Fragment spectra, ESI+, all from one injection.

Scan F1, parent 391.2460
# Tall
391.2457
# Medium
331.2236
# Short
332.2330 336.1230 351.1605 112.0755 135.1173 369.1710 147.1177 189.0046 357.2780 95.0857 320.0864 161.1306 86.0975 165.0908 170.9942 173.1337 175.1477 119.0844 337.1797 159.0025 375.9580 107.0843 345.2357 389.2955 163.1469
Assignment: Small ions: 135.1173 C10H15+, 112.0755 C6H10NO+, 95.0857 C7H11+. It comes off at 326 s.

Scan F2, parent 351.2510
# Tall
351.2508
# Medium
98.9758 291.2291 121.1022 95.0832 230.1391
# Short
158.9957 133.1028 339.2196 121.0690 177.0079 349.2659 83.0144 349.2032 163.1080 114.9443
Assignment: Ion formula probably C19H36NaO4+. This ion alone may not settle the call. It comes off at 331 s.

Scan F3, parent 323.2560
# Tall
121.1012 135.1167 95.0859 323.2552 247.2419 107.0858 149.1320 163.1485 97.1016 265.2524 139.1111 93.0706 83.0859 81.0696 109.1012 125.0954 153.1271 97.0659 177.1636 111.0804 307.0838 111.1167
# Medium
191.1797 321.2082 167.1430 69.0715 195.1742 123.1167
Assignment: Ion formula probably C18H36NaO3+. Confidence 0.75. It comes off at 333 s.
Chance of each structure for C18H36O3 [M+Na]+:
- 24% 18-hydroxyoctadecanoic acid, O=C(O)CCCCCCCCCCCCCCCCCO
- 11% 10(S)-Hydroxyoctadecanoic acid, CCCCCCCCC(O)CCCCCCCCC(=O)O
- 4% 9-hydroxy-octadecanoate, CCCCCCCCCC(O)CCCCCCCC(=O)O
- 4% 11-Hydroxystearic acid, CCCCCCCC(O)CCCCCCCCCC(=O)O
- 57% none of these
Peaks:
- m/z 323.2552 precursor
- m/z 265.2524 C18H33O+
- m/z 247.2419 C18H31+
- m/z 195.1742 C13H23O+
- m/z 177.1636 C13H21+
- m/z 167.1430 C11H19O+
- m/z 163.1485 C12H19+
- m/z 153.1271 C10H17O+
- m/z 149.1320 C11H17+
- m/z 139.1111 C9H15O+
- m/z 135.1167 C10H15+
- m/z 125.0954 C8H13O+
- m/z 123.1167 C9H15+
- m/z 121.1012 C9H13+
- m/z 111.1167 C8H15+
- m/z 111.0804 C7H11O+
- m/z 109.1012 C8H13+
- m/z 107.0858 C8H11+
- m/z 97.1016 C7H13+
- m/z 97.0659 C6H9O+
- m/z 95.0859 C7H11+
- m/z 93.0706 C7H9+
- m/z 83.0859 C6H11+
- m/z 81.0696 C6H9+

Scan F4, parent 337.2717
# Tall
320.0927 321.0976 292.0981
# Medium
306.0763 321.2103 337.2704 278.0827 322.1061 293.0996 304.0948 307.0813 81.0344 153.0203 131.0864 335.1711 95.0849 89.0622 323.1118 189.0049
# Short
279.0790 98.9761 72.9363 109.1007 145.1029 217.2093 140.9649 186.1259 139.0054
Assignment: The ion is C19H38NaO3+. This ion alone may not settle the call. Much of the strong signal is not assigned to this ion. It comes off at 339 s.

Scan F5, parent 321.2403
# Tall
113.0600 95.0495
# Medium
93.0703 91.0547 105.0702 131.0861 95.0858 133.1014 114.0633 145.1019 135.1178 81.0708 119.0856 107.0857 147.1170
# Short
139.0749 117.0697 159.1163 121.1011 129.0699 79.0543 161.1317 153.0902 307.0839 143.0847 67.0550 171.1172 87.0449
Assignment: Ion C18H34NaO3+, likely [M+Na]+ of C18H34O3; structure open. This ion alone may not settle the call. Confidence 0.75. It comes off at 341 s.
Peaks:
- m/z 159.1163 C12H15+
- m/z 147.1170 C11H15+
- m/z 145.1019 C11H13+
- m/z 139.0749 C8H11O2+
- m/z 135.1178 C10H15+
- m/z 133.1014 C10H13+
- m/z 131.0861 C10H11+
- m/z 121.1011 C9H13+
- m/z 119.0856 C9H11+
- m/z 117.0697 C9H9+
- m/z 113.0600 C6H9O2+
- m/z 107.0857 C8H11+
- m/z 105.0702 C8H9+
- m/z 95.0858 C7H11+
- m/z 95.0495 C6H7O+
- m/z 93.0703 C7H9+
- m/z 91.0547 C7H7+
- m/z 81.0708 C6H9+

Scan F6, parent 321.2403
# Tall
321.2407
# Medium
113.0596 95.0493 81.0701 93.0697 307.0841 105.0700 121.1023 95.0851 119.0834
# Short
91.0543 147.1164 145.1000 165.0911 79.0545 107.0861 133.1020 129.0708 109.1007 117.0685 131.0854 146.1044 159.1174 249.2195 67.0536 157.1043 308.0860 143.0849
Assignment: Ion C18H34NaO3+, likely [M+Na]+ of C18H34O3; structure open. This ion alone may not settle the call. Confidence 0.76. It comes off at 345 s.
Peaks:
- m/z 321.2407 precursor
- m/z 249.2195 C15H30NaO+
- m/z 159.1174 C12H15+
- m/z 147.1164 C11H15+
- m/z 133.1020 C10H13+
- m/z 131.0854 C10H11+
- m/z 121.1023 C9H13+
- m/z 113.0596 C6H9O2+
- m/z 109.1007 C8H13+
- m/z 107.0861 C8H11+
- m/z 105.0700 C8H9+
- m/z 95.0851 C7H11+
- m/z 95.0493 C6H7O+
- m/z 93.0697 C7H9+
- m/z 91.0543 C7H7+
- m/z 81.0701 C6H9+
- m/z 79.0545 C6H7+
- m/z 67.0536 C5H7+

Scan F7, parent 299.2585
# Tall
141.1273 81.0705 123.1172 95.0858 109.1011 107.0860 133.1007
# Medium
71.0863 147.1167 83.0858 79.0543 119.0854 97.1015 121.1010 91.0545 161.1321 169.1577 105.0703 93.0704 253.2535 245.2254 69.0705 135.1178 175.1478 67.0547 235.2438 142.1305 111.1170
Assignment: [M+H]+ of C18H34O3; best candidate, uncertain: 10-Oxooctadecanoic acid, CCCCCCCCC(=O)CCCCCCCCC(=O)O. Class: Fatty Acyls. Confidence 0.65. It comes off at 345 s.
Chance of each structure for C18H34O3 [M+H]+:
- 65% 10-Oxooctadecanoic acid, CCCCCCCCC(=O)CCCCCCCCC(=O)O
- 35% none of these
Peaks:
- m/z 253.2535 C17H33O+
- m/z 161.1321 C12H17+
- m/z 147.1167 C11H15+
- m/z 141.1273 C9H17O+
- m/z 135.1178 C10H15+
- m/z 133.1007 C10H13+
- m/z 123.1172 C9H15+
- m/z 121.1010 C9H13+
- m/z 119.0854 C9H11+
- m/z 111.1170 C8H15+
- m/z 109.1011 C8H13+
- m/z 107.0860 C8H11+
- m/z 105.0703 C8H9+
- m/z 97.1015 C7H13+
- m/z 95.0858 C7H11+
- m/z 93.0704 C7H9+
- m/z 91.0545 C7H7+
- m/z 83.0858 C6H11+
- m/z 81.0705 C6H9+
- m/z 79.0543 C6H7+
- m/z 71.0863 C5H11+
- m/z 69.0705 C5H9+
- m/z 67.0547 C5H7+

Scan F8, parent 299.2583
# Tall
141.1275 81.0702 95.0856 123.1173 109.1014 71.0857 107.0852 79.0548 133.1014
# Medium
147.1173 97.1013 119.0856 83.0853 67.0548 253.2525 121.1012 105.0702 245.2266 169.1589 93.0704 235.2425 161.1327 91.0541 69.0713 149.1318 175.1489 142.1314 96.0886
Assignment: [M+H]+ of C18H34O3; best candidate, uncertain: 10-Oxooctadecanoic acid, CCCCCCCCC(=O)CCCCCCCCC(=O)O. Class: Fatty Acyls. Confidence 0.65. It comes off at 347 s.
Chance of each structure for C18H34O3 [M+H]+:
- 65% 10-Oxooctadecanoic acid, CCCCCCCCC(=O)CCCCCCCCC(=O)O
- 35% none of these
Peaks:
- m/z 253.2525 C17H33O+
- m/z 245.2266 C18H29+
- m/z 235.2425 C17H31+
- m/z 169.1589 C11H21O+
- m/z 161.1327 C12H17+
- m/z 149.1318 C11H17+
- m/z 147.1173 C11H15+
- m/z 141.1275 C9H17O+
- m/z 133.1014 C10H13+
- m/z 123.1173 C9H15+
- m/z 121.1012 C9H13+
- m/z 119.0856 C9H11+
- m/z 109.1014 C8H13+
- m/z 107.0852 C8H11+
- m/z 105.0702 C8H9+
- m/z 97.1013 C7H13+
- m/z 95.0856 C7H11+
- m/z 93.0704 C7H9+
- m/z 91.0541 C7H7+
- m/z 83.0853 C6H11+
- m/z 81.0702 C6H9+
- m/z 79.0548 C6H7+
- m/z 71.0857 C5H11+
- m/z 67.0548 C5H7+

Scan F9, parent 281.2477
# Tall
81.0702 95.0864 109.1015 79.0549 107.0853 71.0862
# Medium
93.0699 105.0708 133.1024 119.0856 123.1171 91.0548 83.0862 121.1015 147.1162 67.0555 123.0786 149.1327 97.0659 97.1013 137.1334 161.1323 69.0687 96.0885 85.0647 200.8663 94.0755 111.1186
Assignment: A weak lead: FA 18:1;O, C18H34O3, [M+H-H2O]+. Confidence 0.57. It comes off at 347 s.
Peaks:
- m/z 149.1327 C11H17+
- m/z 147.1162 C11H15+
- m/z 137.1334 C10H17+
- m/z 123.1171 C9H15+
- m/z 121.1015 C9H13+
- m/z 119.0856 C9H11+
- m/z 109.1015 C8H13+
- m/z 107.0853 C8H11+
- m/z 105.0708 C8H9+
- m/z 97.1013 C7H13+
- m/z 97.0659 C6H9O+
- m/z 95.0864 C7H11+
- m/z 93.0699 C7H9+
- m/z 91.0548 C7H7+
- m/z 85.0647 C5H9O+
- m/z 83.0862 C6H11+
- m/z 81.0702 C6H9+
- m/z 79.0549 C6H7+
- m/z 71.0862 C5H11+

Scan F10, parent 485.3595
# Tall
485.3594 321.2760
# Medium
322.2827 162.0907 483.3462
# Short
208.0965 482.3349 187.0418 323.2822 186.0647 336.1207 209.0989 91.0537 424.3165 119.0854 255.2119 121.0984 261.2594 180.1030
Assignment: Ion formula probably C29H50NaO4+. This ion alone may not settle the call. Confidence 0.57. It comes off at 352 s.
Peaks:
- m/z 485.3594 precursor
- m/z 321.2760 C19H38NaO2+

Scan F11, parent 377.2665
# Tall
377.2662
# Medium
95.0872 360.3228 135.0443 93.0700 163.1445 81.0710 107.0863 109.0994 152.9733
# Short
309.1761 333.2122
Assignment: Ion formula probably C21H38NaO4+. A better scan would help confirm this. It comes off at 353 s.

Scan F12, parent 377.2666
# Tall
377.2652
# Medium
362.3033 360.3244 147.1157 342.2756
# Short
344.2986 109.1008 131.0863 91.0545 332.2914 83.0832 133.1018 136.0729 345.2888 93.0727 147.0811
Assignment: Ion formula probably C21H38NaO4+. A better scan would help confirm this. It comes off at 356 s.

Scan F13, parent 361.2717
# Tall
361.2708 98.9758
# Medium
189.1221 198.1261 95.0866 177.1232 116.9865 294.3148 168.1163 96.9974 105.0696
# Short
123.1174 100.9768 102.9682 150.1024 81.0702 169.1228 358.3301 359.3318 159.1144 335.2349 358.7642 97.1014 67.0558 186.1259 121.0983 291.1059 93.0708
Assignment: The ion is C21H38NaO3+. This ion alone may not settle the call. It comes off at 359 s.

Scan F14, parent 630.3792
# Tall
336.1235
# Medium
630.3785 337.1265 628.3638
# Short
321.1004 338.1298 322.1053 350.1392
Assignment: Ranked ion formulas (unconfirmed): C31H56N3O8S+ (score 0.40, explains 100%). It comes off at 361 s.

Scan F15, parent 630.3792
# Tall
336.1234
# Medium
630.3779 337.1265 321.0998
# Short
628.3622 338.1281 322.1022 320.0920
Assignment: Ranked ion formulas (unconfirmed): C31H56N3O8S+ (score 0.30, explains 100%). It comes off at 363 s.

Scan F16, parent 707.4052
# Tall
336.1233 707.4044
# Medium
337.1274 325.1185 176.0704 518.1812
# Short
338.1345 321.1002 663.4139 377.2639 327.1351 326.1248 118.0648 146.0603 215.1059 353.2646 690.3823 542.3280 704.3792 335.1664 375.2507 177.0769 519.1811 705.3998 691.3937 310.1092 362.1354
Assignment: Ranked ion formulas (unconfirmed): C36H59N4O8S+ (score 0.10, explains 90%). It comes off at 363 s.

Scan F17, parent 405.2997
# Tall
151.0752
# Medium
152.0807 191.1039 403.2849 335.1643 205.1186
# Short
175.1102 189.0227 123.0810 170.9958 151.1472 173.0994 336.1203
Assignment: Ranked ion formulas (unconfirmed): C25H41O4+ (score 0.65, explains 39%). If right, neutral C25H40O4, [M+H]+. It comes off at 364 s.

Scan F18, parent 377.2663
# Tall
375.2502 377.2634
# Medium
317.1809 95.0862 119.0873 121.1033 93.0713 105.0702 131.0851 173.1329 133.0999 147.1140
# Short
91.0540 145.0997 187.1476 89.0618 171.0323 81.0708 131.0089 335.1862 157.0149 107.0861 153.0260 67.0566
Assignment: Small ions: 173.1329 C13H17+, 105.0702 C8H9+, 95.0862 C7H11+. It comes off at 366 s.

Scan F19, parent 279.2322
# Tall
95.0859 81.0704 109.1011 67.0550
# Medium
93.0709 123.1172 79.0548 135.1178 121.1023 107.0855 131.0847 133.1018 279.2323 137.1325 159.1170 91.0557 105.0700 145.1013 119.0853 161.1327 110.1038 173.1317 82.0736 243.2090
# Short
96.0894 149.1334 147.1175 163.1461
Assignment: Likely the lipid FA 18:3 (C18H30O2, [M+H]+). Confidence 0.82. It comes off at 366 s.
Peaks:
- m/z 279.2323 precursor
- m/z 161.1327 C12H17+
- m/z 149.1334 C11H17+
- m/z 147.1175 C11H15+
- m/z 145.1013 C11H13+
- m/z 137.1325 C10H17+
- m/z 135.1178 C10H15+
- m/z 133.1018 C10H13+
- m/z 131.0847 C10H11+
- m/z 123.1172 C9H15+
- m/z 121.1023 C9H13+
- m/z 119.0853 C9H11+
- m/z 109.1011 C8H13+
- m/z 107.0855 C8H11+
- m/z 105.0700 C8H9+
- m/z 95.0859 C7H11+
- m/z 93.0709 C7H9+
- m/z 81.0704 C6H9+
- m/z 79.0548 C6H7+
- m/z 67.0550 C5H7+
